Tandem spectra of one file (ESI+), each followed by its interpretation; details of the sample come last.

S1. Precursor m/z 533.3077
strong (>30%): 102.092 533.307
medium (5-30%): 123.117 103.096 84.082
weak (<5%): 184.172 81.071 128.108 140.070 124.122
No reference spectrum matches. Formula: undetermined. Fragments with one fitting formula: 102.092 C5H12NO+. Eluted at 2.8 min.

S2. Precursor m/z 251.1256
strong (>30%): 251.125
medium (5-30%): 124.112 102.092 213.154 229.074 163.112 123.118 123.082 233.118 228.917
Best ion formula, uncertain: C12H20NaO4+. The call may need more than this one scan. Some main peaks are unassigned, so the spectrum may be mixed. Eluted at 2.8 min.

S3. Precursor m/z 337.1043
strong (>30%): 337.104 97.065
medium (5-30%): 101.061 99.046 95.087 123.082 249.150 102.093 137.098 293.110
Best ion formula, uncertain: C15H22KO6+. This ion alone may not settle the call. Eluted at 2.7 min.

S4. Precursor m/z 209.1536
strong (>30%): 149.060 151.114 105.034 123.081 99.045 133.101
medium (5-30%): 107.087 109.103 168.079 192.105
Ion formula C13H21O2+; adduct and structure open. Some main peaks are unassigned, so the spectrum may be mixed. Eluted at 2.6 min.

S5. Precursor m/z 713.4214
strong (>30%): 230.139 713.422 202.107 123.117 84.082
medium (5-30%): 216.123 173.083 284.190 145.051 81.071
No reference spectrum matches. Formula: undetermined. Fragments with one fitting formula: 81.071 C6H9+. Eluted at 2.7 min.

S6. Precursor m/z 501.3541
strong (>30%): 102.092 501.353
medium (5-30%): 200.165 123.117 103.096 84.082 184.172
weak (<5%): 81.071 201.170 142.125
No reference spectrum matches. Candidate ion formulas, none certain: C26H49N2O7+, score 0.21. Fragments with one fitting formula: 102.092 C5H12NO+. Eluted at 2.7 min.

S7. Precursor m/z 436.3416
strong (>30%): 149.023 [C8H5O3+]
medium (5-30%): 167.036 102.093 140.070 [C7H10NO2+] 89.061 202.109 150.028
weak (<5%): 123.118 193.141 145.051
Best ion formula, uncertain: C26H46NO4+. Eluted at 2.8 min.

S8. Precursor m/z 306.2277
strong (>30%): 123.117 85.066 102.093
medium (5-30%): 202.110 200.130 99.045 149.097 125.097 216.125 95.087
Best ion formula, uncertain: C15H32NO5+. This ion alone may not settle the call. Eluted at 2.8 min.

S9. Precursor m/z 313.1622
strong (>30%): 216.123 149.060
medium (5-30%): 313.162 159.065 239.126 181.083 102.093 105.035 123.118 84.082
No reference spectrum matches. Formula: undetermined. Fragments with one fitting formula: 84.082 C5H10N+. Eluted at 2.7 min.

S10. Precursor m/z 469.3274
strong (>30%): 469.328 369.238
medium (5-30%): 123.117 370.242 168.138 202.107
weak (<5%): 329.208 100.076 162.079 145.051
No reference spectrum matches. Candidate ion formulas, none certain: C25H45N2O6+, score 0.27. Fragments with one fitting formula: 100.076 C5H10NO+. Eluted at 2.8 min.

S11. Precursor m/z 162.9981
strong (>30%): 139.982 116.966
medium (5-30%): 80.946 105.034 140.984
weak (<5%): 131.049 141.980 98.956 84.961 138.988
Reads as inorganic or metal-containing ion. Eluted at 2.8 min.

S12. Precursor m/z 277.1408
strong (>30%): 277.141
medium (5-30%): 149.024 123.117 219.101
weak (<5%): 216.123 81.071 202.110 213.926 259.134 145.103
Best ion formula, uncertain: C14H22NaO4+. This ion alone may not settle the call. Eluted at 2.7 min.

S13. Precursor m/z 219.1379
strong (>30%): 177.091 [C11H13O2+ loss of C3H6] 219.138 [C14H19O2+ precursor]
medium (5-30%): 164.083 [C10H12O2+•] 163.075 [C10H11O2+ loss of C4H8] 178.094 191.107 [C12H15O2+ loss of C2H4] 90.977
weak (<5%): 121.065 [C8H9O+ loss of C6H10O] 135.044 149.096
C14H19O2+; most likely C14H18O2 as [M+H]+. No structure assigned. Eluted at 2.7 min.
Ranked candidates for C14H18O2 [M+H]+: 0.20 2,2,7,7-tetramethyl-3,6-dihydrofuro[3,2-g][1]benzofuran, CC1(C)Cc2ccc3c(c2O1)OC(C)(C)C3; 0.16 2,2-dimethyl-7-(2-methylprop-2-enoxy)-3H-1-benzofuran, C=C(C)COc1cccc2c1OC(C)(C)C2; 0.06 3,8-dimethyl-2,3,4,7,8,9-hexahydropyrano[2,3-g]chromene, CC1COc2cc3c(cc2C1)OCC(C)C3; 0.58 other

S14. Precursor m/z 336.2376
strong (>30%): 123.081 [C8H11O+] 101.060 [C5H9O2+] 97.065 [C6H9O+]
medium (5-30%): 95.086 [C7H11+] 115.076 [C6H11O2+] 137.096 [C9H13O+] 181.122 [C11H17O2+] 121.102 [C9H13+] 165.093 239.164 [C14H23O3+ loss of C2H11NO3]
C16H34NO6+; most likely C16H30O6 as [M+NH4]+. No structure assigned. Eluted at 2.6 min.

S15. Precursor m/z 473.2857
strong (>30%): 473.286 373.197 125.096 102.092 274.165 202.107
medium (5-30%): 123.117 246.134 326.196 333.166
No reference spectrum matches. Candidate ion formulas, none certain: C23H41N2O8+, score 0.31. Fragments with one fitting formula: 102.092 C5H12NO+. Eluted at 2.9 min.

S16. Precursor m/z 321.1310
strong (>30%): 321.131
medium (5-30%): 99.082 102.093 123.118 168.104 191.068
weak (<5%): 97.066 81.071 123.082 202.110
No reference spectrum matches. Formula: undetermined. Fragments with one fitting formula: 97.066 C6H9O+, 81.071 C6H9+. Eluted at 2.8 min.

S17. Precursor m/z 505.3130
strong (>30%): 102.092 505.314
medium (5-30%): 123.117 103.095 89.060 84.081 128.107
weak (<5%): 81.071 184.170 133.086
Best ion formula, uncertain: C22H47O12+. The selected precursor is its M+2 isotope peak. Eluted at 2.6 min.

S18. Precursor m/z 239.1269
strong (>30%): 99.044 [C5H7O2+] 207.102 [C12H15O3+ loss of CH4O] 89.060 [C4H9O2+] 123.081 [C8H11O+] 195.125 133.086 [C6H13O3+] 165.091 [C10H13O2+ loss of C3H6O2] 239.129 [C13H19O4+ precursor] 179.109 111.046
Best ion formula, uncertain: C13H19O4+. This ion alone may not settle the call. Eluted at 2.7 min.

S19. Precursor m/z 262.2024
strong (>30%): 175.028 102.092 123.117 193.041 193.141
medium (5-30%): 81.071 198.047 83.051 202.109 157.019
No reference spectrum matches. Formula: undetermined. Fragments with one fitting formula: 102.092 C5H12NO+. Eluted at 2.8 min.

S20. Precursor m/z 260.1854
strong (>30%): 142.123 [C8H16NO+] 260.185 [C13H26NO4+ precursor] 174.149 [C9H20NO2+ loss of C4H6O2] 87.045 [C4H7O2+]
medium (5-30%): 160.099 155.070 229.084 143.126 149.025 123.119
Best ion formula, uncertain: C13H26NO4+. Eluted at 2.6 min.

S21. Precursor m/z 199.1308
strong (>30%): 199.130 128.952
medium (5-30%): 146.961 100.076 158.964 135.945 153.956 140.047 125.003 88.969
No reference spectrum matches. Formula: undetermined. Eluted at 2.9 min.

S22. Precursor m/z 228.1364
strong (>30%): 183.078 [C6H16O4P+ loss of C2H7N] 155.047 [C4H12O4P+ loss of C4H11N] 98.985 [H4O4P+] 127.016 [C2H8O4P+] 124.112 191.144 123.118 109.103
medium (5-30%): 181.953 163.943
Best ion formula, uncertain: C8H23NO4P+. This ion alone may not settle the call. Eluted at 2.8 min.

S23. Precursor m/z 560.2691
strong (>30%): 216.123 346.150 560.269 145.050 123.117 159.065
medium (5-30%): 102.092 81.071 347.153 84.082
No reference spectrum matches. Formula: undetermined. Fragments with one fitting formula: 102.092 C5H12NO+, 81.071 C6H9+. Eluted at 2.8 min.

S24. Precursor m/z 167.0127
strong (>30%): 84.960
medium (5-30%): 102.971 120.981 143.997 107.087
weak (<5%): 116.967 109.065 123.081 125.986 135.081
Reads as inorganic or metal-containing ion. Eluted at 2.7 min.

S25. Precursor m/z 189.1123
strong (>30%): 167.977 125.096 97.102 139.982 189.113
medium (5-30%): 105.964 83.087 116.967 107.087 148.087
Best ion formula, uncertain: C9H17O4+. Some main peaks are unassigned, so the spectrum may be mixed. Eluted at 2.8 min.

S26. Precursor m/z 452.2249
strong (>30%): 298.201 84.081 [C5H10N+] 166.159 [C11H20N+]
medium (5-30%): 452.226 [C21H35NNaO8+ precursor] 123.117 299.204 110.097 [C7H12N+]
weak (<5%): 85.085 167.163 115.039
[M+Na]+ of C21H35NO8; best candidate, uncertain: COC(=O)CCC(=O)OCCN1C(C)(C)CC(OC(=O)CCC(=O)OC)CC1(C)C. Eluted at 2.6 min.
Ranked candidates for C21H35NO8 [M+Na]+: 0.52 COC(=O)CCC(=O)OCCN1C(C)(C)CC(OC(=O)CCC(=O)OC)CC1(C)C; 0.48 other

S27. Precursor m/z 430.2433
strong (>30%): 216.123 [C10H18NO4+] 430.243 [C21H36NO8+ precursor]
medium (5-30%): 159.065 [C7H11O4+ (piece *CCOC(=O)CCC(=O)OC)] 123.117 217.126 115.039 [C5H7O3+ (piece *C(=O)CCC(=O)OC)] 81.070 [C6H9+] 102.092 [C5H12NO+] 84.081 [C5H10N+ tetrahydropyridinium (piperidine type)] 99.044 [C5H7O2+]
[M+H]+ of C21H35NO8, probably COC(=O)CCC(=O)OCCN1C(C)(C)CC(OC(=O)CCC(=O)OC)CC1(C)C. Eluted at 2.6 min.
Ranked candidates for C21H35NO8 [M+H]+: 0.78 COC(=O)CCC(=O)OCCN1C(C)(C)CC(OC(=O)CCC(=O)OC)CC1(C)C; 0.22 other

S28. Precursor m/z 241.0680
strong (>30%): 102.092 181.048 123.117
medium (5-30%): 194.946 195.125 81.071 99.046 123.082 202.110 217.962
C9H14NaO6+; most likely C9H14O6 as [M+Na]+. No structure assigned. Some main peaks are unassigned, so the spectrum may be mixed. Eluted at 2.6 min.

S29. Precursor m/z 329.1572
strong (>30%): 329.157 [C14H26NaO7+ precursor] 102.092 255.120 [C11H20NaO5+ loss of C3H6O2] 123.117
medium (5-30%): 183.063 [C7H12NaO4+] 137.057 [C6H10NaO2+] 267.158 [C13H24NaO4+ loss of CH2O3] 123.042 [C5H8NaO2+] 197.079 [C8H14NaO4+] 209.120
C14H26NaO7+; most likely C14H26O7 as [M+Na]+. No structure assigned. A better scan would help confirm this. Eluted at 2.8 min.

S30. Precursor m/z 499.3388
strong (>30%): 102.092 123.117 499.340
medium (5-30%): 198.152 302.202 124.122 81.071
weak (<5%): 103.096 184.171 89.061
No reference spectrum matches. Formula: undetermined. Fragments with one fitting formula: 102.092 C5H12NO+. Eluted at 2.8 min.

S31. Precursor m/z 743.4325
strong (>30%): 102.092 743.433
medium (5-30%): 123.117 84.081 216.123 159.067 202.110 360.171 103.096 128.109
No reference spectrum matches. Formula: undetermined. Fragments with one fitting formula: 102.092 C5H12NO+, 84.081 C5H10N+. Commonly read as 84.081 (lysine or pipecolate immonium), though other structures fit. Eluted at 2.7 min.

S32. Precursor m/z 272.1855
strong (>30%): 123.117
medium (5-30%): 81.070 [C6H9+] 115.039 [C5H7O3+] 272.186 [C14H26NO4+ precursor] 124.120 95.086 [C7H11+] 84.081 [C5H10N+] 97.066 [C6H9O+] 133.051 101.061
Ion formula C14H26NO4+; adduct and structure open. A better scan would help confirm this. Eluted at 2.7 min.

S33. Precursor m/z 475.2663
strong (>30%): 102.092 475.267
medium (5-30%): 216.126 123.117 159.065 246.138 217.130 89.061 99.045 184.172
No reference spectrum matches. Formula: undetermined. Fragments with one fitting formula: 102.092 C5H12NO+. Eluted at 2.8 min.

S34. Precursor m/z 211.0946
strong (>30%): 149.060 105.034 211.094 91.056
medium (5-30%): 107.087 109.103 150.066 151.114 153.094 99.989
Best ion formula, uncertain: C9H16NaO4+. A better scan would help confirm this. Eluted at 2.8 min.

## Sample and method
Listed for the study as a whole: Homo sapiens, environmental samples
MS platform: Orbitrap (Q-Exactive)
Preparation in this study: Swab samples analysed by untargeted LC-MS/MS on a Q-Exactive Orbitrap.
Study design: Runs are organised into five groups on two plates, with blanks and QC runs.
Material: swab
MassIVE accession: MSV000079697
